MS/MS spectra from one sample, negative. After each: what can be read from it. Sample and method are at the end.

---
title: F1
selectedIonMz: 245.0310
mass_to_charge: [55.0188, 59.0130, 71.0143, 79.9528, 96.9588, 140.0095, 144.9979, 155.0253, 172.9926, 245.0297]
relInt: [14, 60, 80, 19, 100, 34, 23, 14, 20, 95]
Fragments with one fitting formula: 71.0143 C3H3O2-, 59.0130 C2H3O2-, 55.0188 C3H3O-. Tentative formulas, best first: C6H13O8S- 0.11. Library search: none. Retention time: 1.1 min. Energy setting: 30.

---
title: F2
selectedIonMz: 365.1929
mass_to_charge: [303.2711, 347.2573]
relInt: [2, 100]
Ion formula probably C20H29O6-. This ion alone may not settle the call. Some main peaks are unassigned, so the spectrum may be mixed. The spectrum may be mixed. Retention time: 1.1 min. Energy setting: 30.

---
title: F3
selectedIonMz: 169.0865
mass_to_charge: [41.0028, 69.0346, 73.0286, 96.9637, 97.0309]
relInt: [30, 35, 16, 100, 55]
Fragments: 73.0286 C3H5O2-, 69.0346 C4H5O-, 41.0028 C2HO-. Ion formula probably C9H13O3-. Retention time: 1.1 min. Energy setting: 30.

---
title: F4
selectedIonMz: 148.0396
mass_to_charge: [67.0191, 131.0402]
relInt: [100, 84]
C8H6NO2-; most likely C8H7NO2 as [M-H]-. No structure assigned. This scan alone may not settle the call. Estimated probability 0.78. Retention time: 1.1 min. Energy setting: 30.

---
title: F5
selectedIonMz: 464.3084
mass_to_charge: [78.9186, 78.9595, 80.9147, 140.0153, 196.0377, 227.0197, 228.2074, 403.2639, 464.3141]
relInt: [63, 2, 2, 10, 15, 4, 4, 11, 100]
The ion is C23H47NO6P-. This scan alone may not settle the call. The spectrum may be mixed. Retention time: 1.0 min. Energy setting: 30.

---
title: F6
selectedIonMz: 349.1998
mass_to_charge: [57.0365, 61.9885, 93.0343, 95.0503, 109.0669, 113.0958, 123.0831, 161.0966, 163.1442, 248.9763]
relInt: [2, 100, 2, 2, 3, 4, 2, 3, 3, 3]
Ion formula probably C20H29O5-. This ion alone may not settle the call. Some main peaks are unassigned, so the spectrum may be mixed. The spectrum may be mixed. Retention time: 1.1 min. Energy setting: 30.

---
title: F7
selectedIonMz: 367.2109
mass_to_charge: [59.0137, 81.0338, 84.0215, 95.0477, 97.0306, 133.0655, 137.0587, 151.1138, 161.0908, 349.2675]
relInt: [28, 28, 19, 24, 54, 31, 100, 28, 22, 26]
C20H31O6-; most likely C20H32O6 as [M-H]-. No structure assigned. This scan alone may not settle the call. Estimated probability 0.86. Retention time: 1.1 min. Energy setting: 30.

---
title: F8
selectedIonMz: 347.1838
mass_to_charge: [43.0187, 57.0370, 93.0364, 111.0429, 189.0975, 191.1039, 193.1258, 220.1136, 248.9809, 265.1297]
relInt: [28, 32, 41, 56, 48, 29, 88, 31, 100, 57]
Ion formula probably C20H27O5-. Some main peaks are unassigned, so the spectrum may be mixed. Retention time: 1.1 min. Energy setting: 30.

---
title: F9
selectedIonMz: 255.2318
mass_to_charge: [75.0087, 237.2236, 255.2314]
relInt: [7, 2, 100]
Neutral losses: H2O to 237.2236. Ion formula probably C16H31O2-. This scan alone may not settle the call. Retention time: 1.1 min. Energy setting: 30.

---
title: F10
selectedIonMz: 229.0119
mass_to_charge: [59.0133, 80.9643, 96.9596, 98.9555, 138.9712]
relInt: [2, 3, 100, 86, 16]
Likely inorganic or metal-containing ion. Estimated probability 0.80. Retention time: 1.1 min. Energy setting: 30.

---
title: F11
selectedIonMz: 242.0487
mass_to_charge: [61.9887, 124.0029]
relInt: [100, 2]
Ion formula probably C10H12NO4S-. This scan alone may not settle the call. Estimated probability 0.83. Retention time: 1.1 min. Energy setting: 30.

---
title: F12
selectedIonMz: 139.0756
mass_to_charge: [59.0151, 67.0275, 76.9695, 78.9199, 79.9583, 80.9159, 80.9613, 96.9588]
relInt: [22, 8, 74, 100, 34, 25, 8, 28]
C8H11O2-; most likely C8H12O2 as [M-H]-. No structure assigned. Some main peaks are unassigned, so the spectrum may be mixed. Retention time: 1.1 min. Energy setting: 30.

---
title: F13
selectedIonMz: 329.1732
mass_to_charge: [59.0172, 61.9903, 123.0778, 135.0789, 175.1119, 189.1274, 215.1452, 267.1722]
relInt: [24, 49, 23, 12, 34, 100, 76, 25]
Ion formula probably C20H25O4-. This ion alone may not settle the call. Estimated probability 0.52. Retention time: 1.1 min. Energy setting: 30.

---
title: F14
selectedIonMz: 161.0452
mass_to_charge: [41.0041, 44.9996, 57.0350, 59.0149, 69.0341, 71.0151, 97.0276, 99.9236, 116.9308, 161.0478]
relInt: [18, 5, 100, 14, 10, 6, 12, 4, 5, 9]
C6H9O5-; most likely C6H10O5 as [M-H]-. No structure assigned. Estimated probability 0.89. Retention time: 1.2 min. Energy setting: 30.
Chance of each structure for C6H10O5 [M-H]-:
5,6-dihydroxy-2-oxohexanoic acid, O=C(O)C(=O)CCC(O)CO (0.07)
1,6-anhydro-b-glucose, OC1C2COC(O2)C(O)C1O (0.04)
3-hydroxy-5-(hydroxymethyl)oxolane-3-carboxylic acid, O=C(O)C1(O)COC(CO)C1 (0.03)
none of these (0.86)

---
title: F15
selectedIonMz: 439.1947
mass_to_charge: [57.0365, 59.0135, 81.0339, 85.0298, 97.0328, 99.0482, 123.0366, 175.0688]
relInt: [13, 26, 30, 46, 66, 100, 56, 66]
Fragments with one fitting formula: 85.0298 C4H5O2-, 59.0135 C2H3O2-. No formula scored well. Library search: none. Retention time: 1.1 min. Energy setting: 30.

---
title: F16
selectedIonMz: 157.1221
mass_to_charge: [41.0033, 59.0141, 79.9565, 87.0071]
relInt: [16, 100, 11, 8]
Fragment formulas: 59.0141 C2H3O2-, 41.0033 C2HO-. C9H17O2-; most likely C9H18O2 as [M-H]-. No structure assigned. Estimated probability 0.84. Retention time: 1.1 min. Energy setting: 30.
Chance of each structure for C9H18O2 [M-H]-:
Heptyl acetate, CCCCCCCOC(C)=O (0.32)
none of these (0.68)

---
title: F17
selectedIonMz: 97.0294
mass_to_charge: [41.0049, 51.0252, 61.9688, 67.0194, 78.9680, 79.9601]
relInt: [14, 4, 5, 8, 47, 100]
Ion formula probably C5H5O2-. Some main peaks are unassigned, so the spectrum may be mixed. Retention time: 1.2 min. Energy setting: 30.

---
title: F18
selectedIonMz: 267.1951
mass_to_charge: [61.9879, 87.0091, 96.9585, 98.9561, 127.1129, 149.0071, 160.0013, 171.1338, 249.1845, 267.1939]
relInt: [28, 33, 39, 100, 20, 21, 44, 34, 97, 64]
Neutral losses: H2O to 249.1845. Fragments: 249.1845 C16H25O2-, 127.1129 C8H15O-, 87.0091 C3H3O3-. Ion formula probably C16H27O3-. Retention time: 1.1 min. Energy setting: 30.

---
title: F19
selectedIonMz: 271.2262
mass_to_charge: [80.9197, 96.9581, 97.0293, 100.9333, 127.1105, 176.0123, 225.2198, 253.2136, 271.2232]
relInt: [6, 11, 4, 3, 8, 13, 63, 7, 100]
Neutral losses: CH2O2 to 225.2198. Tentative formulas, best first: C16H31O3- 0.92. If C16H31O3-: fragment formulas: 225.2198 C15H29O-, 97.0293 C5H5O2-. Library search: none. Retention time: 1.1 min. Energy setting: 30.

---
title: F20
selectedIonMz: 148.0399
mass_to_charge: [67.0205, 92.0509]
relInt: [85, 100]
C8H6NO2-; most likely C8H7NO2 as [M-H]-. No structure assigned. This scan alone may not settle the call. Estimated probability 0.78. Retention time: 1.1 min. Energy setting: 30.

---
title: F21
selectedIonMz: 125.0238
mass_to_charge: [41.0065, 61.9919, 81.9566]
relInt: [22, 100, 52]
The ion is C6H5O3-. This scan alone may not settle the call. Some main peaks are unassigned, so the spectrum may be mixed. Retention time: 1.1 min. Energy setting: 30.

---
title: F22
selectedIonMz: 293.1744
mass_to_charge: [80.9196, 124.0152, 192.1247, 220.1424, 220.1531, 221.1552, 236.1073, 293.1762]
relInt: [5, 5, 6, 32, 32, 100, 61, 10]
The ion is C17H25O4-. This scan alone may not settle the call. The spectrum may be mixed. Retention time: 1.0 min. Energy setting: 30.

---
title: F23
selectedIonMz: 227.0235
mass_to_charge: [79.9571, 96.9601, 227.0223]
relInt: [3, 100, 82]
C6H11O7S-; most likely C6H12O7S as [M-H]-. No structure assigned. Estimated probability 0.88. Retention time: 1.1 min. Energy setting: 30.

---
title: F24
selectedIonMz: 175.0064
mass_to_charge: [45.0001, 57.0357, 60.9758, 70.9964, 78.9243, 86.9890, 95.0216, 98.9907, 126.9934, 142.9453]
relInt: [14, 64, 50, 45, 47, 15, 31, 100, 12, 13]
Tentative formulas, best first: C6H7O4S- 0.79. If right, neutral C6H8O4S, [M-H]-. If C6H7O4S-: peaks explained: 98.9907 C4H3OS-, 70.9964 C3H3S-, 60.9758 CHOS-, 57.0357 C3H5O-. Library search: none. Retention time: 1.1 min. Energy setting: 30.

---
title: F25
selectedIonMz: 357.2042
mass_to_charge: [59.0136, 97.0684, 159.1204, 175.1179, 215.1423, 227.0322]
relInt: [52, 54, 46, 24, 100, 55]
The ion is C20H30NaO4-. This ion alone may not settle the call. Retention time: 1.1 min. Energy setting: 30.

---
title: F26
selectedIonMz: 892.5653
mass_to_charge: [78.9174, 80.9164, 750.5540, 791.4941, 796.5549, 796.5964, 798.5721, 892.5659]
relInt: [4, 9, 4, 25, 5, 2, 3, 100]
Ion formula probably C47H84NNaO11P-. This ion alone may not settle the call. Estimated probability 0.70. Retention time: 1.0 min. Energy setting: 30.

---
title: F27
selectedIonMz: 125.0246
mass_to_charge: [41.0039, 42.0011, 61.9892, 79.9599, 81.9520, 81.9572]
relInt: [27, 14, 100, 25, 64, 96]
The ion is C6H5O3-. This scan alone may not settle the call. Some main peaks are unassigned, so the spectrum may be mixed. Retention time: 1.1 min. Energy setting: 30.

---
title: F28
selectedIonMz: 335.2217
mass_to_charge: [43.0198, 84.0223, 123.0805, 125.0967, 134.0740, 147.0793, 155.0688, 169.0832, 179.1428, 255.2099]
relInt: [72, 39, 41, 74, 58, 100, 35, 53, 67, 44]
Main product ions: 255.2099 C19H27-, 179.1428 C12H19O-, 125.0967 C8H13O-, 123.0805 C8H11O-, 43.0198 C2H3O-. The ion is C20H31O4-. Estimated probability 1.00. Retention time: 1.1 min. Energy setting: 30.

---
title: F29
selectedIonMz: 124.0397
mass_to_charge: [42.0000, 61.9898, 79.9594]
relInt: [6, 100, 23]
Ion formula probably C6H6NO2-. May be an in-source fragment. Some main peaks are unassigned, so the spectrum may be mixed. Retention time: 1.1 min. Energy setting: 30.

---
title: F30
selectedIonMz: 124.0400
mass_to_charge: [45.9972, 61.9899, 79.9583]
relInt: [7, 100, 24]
Ion formula probably C6H6NO2-. This scan alone may not settle the call. Some main peaks are unassigned, so the spectrum may be mixed. Retention time: 1.1 min. Energy setting: 30.

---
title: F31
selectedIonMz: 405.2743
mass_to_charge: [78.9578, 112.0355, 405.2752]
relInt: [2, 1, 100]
Ion formula probably C21H42O5P-. This scan alone may not settle the call. Estimated probability 0.77. Retention time: 1.2 min. Energy setting: 30.

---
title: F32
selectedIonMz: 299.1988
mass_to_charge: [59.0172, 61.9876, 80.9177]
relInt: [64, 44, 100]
The ion is C20H27O2-. This ion alone may not settle the call. Retention time: 1.0 min. Energy setting: 30.

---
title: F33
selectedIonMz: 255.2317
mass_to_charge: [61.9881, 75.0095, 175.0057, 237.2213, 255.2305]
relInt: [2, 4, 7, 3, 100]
Neutral losses: H2O to 237.2213. Ion formula probably C16H31O2-. Retention time: 1.1 min. Energy setting: 30.

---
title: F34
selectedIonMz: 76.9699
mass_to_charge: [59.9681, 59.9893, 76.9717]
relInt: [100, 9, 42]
The ion is CHO2S-. This ion alone may not settle the call. Estimated probability 0.96. Retention time: 1.2 min. Energy setting: 30.

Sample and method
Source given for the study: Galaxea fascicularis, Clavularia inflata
Mass spectrometer: ABI Sciex 6600 TripleTOF
Treatment: heat stress (33 °C)
Time: 72 h
Method: HILIC, negative mode
Material: whole coral holobiont
This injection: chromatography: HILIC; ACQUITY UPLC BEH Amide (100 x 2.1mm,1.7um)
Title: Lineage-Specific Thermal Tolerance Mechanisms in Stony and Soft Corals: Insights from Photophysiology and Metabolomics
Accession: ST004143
